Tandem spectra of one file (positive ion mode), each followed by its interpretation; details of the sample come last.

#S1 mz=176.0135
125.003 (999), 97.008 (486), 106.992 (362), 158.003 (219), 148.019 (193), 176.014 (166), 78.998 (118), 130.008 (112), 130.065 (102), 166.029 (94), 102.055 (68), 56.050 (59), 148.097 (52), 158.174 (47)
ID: Losses from the precursor: H2O to 158.003, CO to 148.019, CH2O2 to 130.008. RT 6.4 min.

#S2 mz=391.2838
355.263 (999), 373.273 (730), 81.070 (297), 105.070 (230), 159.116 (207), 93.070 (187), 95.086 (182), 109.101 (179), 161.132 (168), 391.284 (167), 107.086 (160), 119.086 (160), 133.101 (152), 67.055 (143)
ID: The ion is C24H39O4+. RT 6.4 min.
Peak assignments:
- 67.055: C5H7+
- 81.070: C6H9+
- 93.070: C7H9+
- 95.086: C7H11+
- 105.070: C8H9+
- 107.086: C8H11+
- 109.101: C8H13+
- 119.086: C9H11+
- 133.101: C10H13+
- 161.132: C12H17+
- 391.284: C24H39O4+ (precursor)

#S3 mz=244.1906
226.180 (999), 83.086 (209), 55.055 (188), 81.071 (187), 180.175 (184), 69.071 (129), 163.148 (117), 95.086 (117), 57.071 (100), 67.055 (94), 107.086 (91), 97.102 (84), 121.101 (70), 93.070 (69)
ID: C13H26NO3+; most likely C13H25NO3 as [M+H]+. No structure assigned. Class: Fatty Acyls. RT 6.4 min.
Peak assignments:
- 55.055: C4H7+ (loss of C9H19NO3)
- 57.071: C4H9+ (loss of C9H17NO3)
- 67.055: C5H7+ (loss of C8H19NO3)
- 69.071: C5H9+ (loss of C8H17NO3)
- 81.071: C6H9+ (loss of C7H17NO3)
- 83.086: C6H11+ (loss of C7H15NO3)
- 93.070: C7H9+ (loss of C6H17NO3)
- 95.086: C7H11+ (loss of C6H15NO3)
- 97.102: C7H13+ (loss of C6H13NO3)
- 107.086: C8H11+ (loss of C5H15NO3)
- 121.101: C9H13+ (loss of C4H13NO3)
- 163.148: C12H19+ (loss of CH7NO3)
- 180.175: C12H22N+ (loss of CH2O2 + H2O)
Chance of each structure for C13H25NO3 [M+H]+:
- 21% 13-amino-13-oxotridecanoic acid, NC(=O)CCCCCCCCCCCC(=O)O (in silico)
- 79% other

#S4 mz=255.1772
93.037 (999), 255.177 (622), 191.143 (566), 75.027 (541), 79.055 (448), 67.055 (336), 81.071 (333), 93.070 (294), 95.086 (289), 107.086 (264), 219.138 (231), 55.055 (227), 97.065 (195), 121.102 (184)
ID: By mass alone: 121.102 C9H13+, 107.086 C8H11+, 97.065 C6H9O+, 95.086 C7H11+, 93.070 C7H9+, 81.071 C6H9+, 79.055 C6H7+, 67.055 C5H7+, 55.055 C4H7+. Tentative formulas, best first: C15H27OS+, score 0.43. RT 6.5 min.

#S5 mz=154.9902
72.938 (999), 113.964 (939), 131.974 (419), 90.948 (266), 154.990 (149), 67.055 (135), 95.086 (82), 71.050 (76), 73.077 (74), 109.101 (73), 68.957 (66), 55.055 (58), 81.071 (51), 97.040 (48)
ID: Reads as iron adduct ion (FeC4H7N2O+). RT 6.5 min.

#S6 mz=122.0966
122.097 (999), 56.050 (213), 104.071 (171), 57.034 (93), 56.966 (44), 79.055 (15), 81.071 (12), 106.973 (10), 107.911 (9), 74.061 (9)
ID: Tentatively Phenethylamine, NCCc1ccccc1 (C8H11N, [M+H]+). RT 6.5 min.

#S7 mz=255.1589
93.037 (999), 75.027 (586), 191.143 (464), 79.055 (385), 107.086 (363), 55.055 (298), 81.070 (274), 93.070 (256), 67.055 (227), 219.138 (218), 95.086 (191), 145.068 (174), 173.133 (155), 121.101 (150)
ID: Best ion formula, uncertain: C14H23O4+. RT 6.5 min.
Peak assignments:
- 55.055: C4H7+
- 67.055: C5H7+ (loss of C9H16O4)
- 79.055: C6H7+ (loss of C8H16O4)
- 81.070: C6H9+ (loss of C8H14O4)
- 93.070: C7H9+ (loss of C7H14O4)
- 95.086: C7H11+ (loss of C7H12O4)
- 107.086: C8H11+ (loss of C6H12O4)
- 121.101: C9H13+ (loss of C5H10O4)
- 173.133: C13H17+ (loss of CH6O4)
- 191.143: C13H19O+ (loss of CH2O2 + H2O)
Chance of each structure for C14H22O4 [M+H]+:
- 20% C=C1C(=O)OC(CCCCCCCC)C1C(=O)O
- 80% other

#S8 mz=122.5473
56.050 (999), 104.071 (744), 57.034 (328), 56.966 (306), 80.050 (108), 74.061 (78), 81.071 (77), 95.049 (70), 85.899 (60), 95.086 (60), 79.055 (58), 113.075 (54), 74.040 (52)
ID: Not annotated. RT 6.5 min.

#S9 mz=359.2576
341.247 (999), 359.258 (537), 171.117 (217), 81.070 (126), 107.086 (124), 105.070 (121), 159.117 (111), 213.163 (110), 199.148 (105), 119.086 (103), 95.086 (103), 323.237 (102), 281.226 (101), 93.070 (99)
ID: Tentatively Norcholic acid, CC(CC(=O)O)C1CCC2C3C(O)CC4CC(O)CCC4(C)C3CC(O)C12C (C23H38O5, [M+H-2H2O]+). RT 6.5 min.

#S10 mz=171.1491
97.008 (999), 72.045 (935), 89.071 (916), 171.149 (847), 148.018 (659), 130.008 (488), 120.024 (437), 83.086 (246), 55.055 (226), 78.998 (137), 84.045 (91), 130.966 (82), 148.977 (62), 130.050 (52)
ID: C9H19N2O+; most likely C9H18N2O as [M+H]+. No structure assigned. RT 6.5 min.

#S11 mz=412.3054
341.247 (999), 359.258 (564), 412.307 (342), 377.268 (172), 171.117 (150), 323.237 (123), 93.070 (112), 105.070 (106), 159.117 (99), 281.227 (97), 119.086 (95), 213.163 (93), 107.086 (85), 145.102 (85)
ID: The ion is C23H42NO5+. RT 6.5 min.

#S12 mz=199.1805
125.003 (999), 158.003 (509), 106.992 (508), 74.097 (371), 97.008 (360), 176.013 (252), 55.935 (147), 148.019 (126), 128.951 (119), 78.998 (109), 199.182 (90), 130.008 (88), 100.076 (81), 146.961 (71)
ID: Best ion formula, uncertain: C11H23N2O+. A better scan would help confirm this. Some main peaks are unassigned, so the spectrum may be mixed. RT 6.6 min.

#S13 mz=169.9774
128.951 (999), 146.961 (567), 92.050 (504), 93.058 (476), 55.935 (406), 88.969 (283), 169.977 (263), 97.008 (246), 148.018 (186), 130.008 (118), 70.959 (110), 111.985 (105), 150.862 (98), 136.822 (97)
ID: Likely inorganic or metal-containing ion. RT 6.6 min.

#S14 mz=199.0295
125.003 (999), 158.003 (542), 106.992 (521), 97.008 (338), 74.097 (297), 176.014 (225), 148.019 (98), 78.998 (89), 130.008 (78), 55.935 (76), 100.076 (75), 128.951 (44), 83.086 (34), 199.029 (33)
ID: Unknown. RT 6.6 min.

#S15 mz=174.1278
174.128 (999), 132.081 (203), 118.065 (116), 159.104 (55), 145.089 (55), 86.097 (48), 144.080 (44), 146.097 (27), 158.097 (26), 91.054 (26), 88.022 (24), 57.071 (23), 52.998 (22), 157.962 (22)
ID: Likely 2,2,4-Trimethyl-1,2-dihydroquinoline, CC1=CC(C)(C)Nc2ccccc21 (C12H15N, [M+H]+). RT 6.6 min.
Peak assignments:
- 57.071: C4H9+ (loss of C8H7N)
- 86.097: C5H12N+ (loss of C7H4)
- 91.054: C7H7+ (loss of C5H9N)
- 118.065: C8H8N+ (loss of C4H8)
- 132.081: C9H10N+ (loss of C3H6)
- 144.080: C10H10N+ (loss of C2H6)
- 145.089: C10H11N+•
- 146.097: C10H12N+ (loss of C2H4)
- 158.097: C11H12N+ (loss of CH4)
- 159.104: C11H13N+•
- 174.128: C12H16N+ (precursor)
Chance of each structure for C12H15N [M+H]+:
- 84% 2,2,4-Trimethyl-1,2-dihydroquinoline, CC1=CC(C)(C)Nc2ccccc21
- 16% other

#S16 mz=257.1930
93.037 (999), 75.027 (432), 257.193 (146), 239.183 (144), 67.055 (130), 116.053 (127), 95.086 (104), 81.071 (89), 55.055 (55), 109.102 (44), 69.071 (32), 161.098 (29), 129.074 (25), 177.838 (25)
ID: Reads as aluminium adduct ion (AlC13H28NO2+). RT 6.7 min.

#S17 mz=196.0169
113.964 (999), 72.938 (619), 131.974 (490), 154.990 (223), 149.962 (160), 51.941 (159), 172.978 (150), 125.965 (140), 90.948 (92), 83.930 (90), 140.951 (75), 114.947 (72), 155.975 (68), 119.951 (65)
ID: Likely inorganic or metal-containing ion. RT 6.7 min.

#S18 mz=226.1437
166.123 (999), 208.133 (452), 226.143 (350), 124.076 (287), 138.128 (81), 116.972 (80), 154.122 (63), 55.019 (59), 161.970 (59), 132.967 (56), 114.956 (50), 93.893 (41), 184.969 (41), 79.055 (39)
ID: C12H20NO3+; most likely C12H19NO3 as [M+H]+. No structure assigned. RT 6.7 min.
Peak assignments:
- 55.019: C3H3O+ (loss of C9H17NO2)
- 124.076: C7H10NO+ (loss of C5H10O2)
- 138.128: C9H16N+ (loss of C3H4O3)
- 154.122: C9H16NO+ (loss of C3H4O2)
- 166.123: C10H16NO+ (loss of C2H4O2)
- 208.133: C12H18NO2+ (loss of H2O)
- 226.143: C12H20NO3+ (precursor)

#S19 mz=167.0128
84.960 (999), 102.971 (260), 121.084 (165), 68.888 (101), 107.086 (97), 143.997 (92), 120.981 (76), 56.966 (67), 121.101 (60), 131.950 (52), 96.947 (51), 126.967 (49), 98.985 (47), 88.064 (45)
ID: Likely inorganic or metal-containing ion. RT 6.7 min.

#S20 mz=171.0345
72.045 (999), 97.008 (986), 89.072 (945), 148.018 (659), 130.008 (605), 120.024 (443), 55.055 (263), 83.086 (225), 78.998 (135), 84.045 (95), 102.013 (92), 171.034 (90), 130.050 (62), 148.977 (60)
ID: By mass alone: 84.045 C4H6NO+, 55.055 C4H7+. RT 6.7 min.

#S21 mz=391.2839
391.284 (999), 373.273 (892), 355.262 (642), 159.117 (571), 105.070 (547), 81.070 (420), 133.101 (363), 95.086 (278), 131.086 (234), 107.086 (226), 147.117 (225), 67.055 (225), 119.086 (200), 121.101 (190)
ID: C24H39O4+; most likely C24H38O4 as [M+H]+. No structure assigned. RT 6.7 min.
Peak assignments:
- 67.055: C5H7+
- 81.070: C6H9+
- 95.086: C7H11+
- 105.070: C8H9+
- 107.086: C8H11+
- 119.086: C9H11+
- 121.101: C9H13+
- 131.086: C10H11+
- 133.101: C10H13+
- 147.117: C11H15+
- 159.117: C12H15+
- 391.284: C24H39O4+ (precursor)
Chance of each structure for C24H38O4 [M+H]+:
- 9% CC(CCC(=O)O)C1CCC2C3CC(=O)C4CC(O)CCC4(C)C3CCC12C
- 5% 3beta,7beta-Dihydroxychol-5-en-24-oic Acid, CC(CCC(=O)O)C1CCC2C3C(O)C=C4CC(O)CCC4(C)C3CCC12C
- 86% other

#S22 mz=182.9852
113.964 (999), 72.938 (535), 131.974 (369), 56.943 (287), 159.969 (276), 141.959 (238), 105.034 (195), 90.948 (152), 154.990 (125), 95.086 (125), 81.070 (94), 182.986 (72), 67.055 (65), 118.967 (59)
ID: Likely inorganic or metal-containing ion. A better scan would help confirm this. RT 6.7 min.

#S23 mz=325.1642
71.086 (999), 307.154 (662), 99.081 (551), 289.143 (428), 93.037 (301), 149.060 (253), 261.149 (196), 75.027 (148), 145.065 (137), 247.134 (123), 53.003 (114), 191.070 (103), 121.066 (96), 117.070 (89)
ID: Best ion formula, uncertain: C17H25O6+. RT 6.8 min.
Peak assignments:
- 53.003: C3HO+
- 71.086: C5H11+
- 99.081: C6H11O+
- 117.070: C9H9+
- 121.066: C8H9O+
- 145.065: C10H9O+ (loss of C7H16O5)
- 149.060: C9H9O2+ (loss of C8H16O4)
- 191.070: C11H11O3+ (loss of C6H14O3)
- 247.134: C15H19O3+ (loss of C2H6O3)
- 261.149: C16H21O3+ (loss of CH2O2 + H2O)

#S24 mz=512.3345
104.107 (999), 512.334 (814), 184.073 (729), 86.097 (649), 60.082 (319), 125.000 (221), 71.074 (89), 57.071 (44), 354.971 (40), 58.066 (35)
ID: Tentatively the lipid LPC 16:0;O (C24H50NO8P, [M+H]+). RT 6.8 min.
Peak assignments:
- 57.071: C4H9+
- 60.082: C3H10N+
- 86.097: C5H12N+
- 104.107: C5H14NO+
- 125.000: C2H6O4P+
- 184.073: C5H15NO4P+
- 512.334: C24H51NO8P+ (precursor)

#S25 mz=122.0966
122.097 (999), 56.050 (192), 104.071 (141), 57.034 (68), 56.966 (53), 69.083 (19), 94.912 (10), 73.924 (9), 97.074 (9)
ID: Tentatively Phenethylamine, NCCc1ccccc1 (C8H11N, [M+H]+). RT 6.9 min.

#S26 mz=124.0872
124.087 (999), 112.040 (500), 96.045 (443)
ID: Best ion formula, uncertain: C6H10N3+. RT 6.9 min.

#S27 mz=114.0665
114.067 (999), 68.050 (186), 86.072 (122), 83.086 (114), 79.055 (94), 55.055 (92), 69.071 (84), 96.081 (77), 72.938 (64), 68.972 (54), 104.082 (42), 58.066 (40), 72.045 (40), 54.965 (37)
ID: The ion is C4H8N3O+. RT 6.9 min.

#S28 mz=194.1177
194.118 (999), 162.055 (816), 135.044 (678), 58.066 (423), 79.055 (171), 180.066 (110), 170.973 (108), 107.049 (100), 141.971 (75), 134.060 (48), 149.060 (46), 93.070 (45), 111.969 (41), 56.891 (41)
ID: Best ion formula, uncertain: C11H16NO2+. RT 7.0 min.
Peak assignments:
- 58.066: C3H8N+ (loss of C8H8O2)
- 79.055: C6H7+ (loss of C5H9NO2)
- 93.070: C7H9+ (loss of C4H7NO2)
- 107.049: C7H7O+ (loss of C4H9NO)
- 134.060: C8H8NO+ (loss of C3H8O)
- 135.044: C8H7O2+ (loss of C3H9N)
- 149.060: C9H9O2+ (loss of C2H7N)
- 194.118: C11H16NO2+ (precursor)
Chance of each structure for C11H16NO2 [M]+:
- 27% (3-carboxyphenyl)methyl-trimethylazanium, C[N+](C)(C)Cc1cccc(C(=O)O)c1
- 5% (4-carboxyphenyl)methyl-trimethylazanium, C[N+](C)(C)Cc1ccc(C(=O)O)cc1
- 68% other

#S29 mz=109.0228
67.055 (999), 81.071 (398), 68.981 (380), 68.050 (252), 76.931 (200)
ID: No annotation. RT 7.0 min.

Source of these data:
Organism: Mus musculus
MS platform: Q Exactive
Preparation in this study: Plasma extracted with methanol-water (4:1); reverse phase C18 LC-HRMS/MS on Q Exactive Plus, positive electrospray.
Extract: methanol-water (4:1)
Health: healthy
Method: C18 positive, Q Exactive Plus
Treatment: prebiotic
Material: blood plasma
Strain: C57Bl/6j
Study: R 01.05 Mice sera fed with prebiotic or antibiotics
Keywords: C57Bl/6, Mice, plasma
Repository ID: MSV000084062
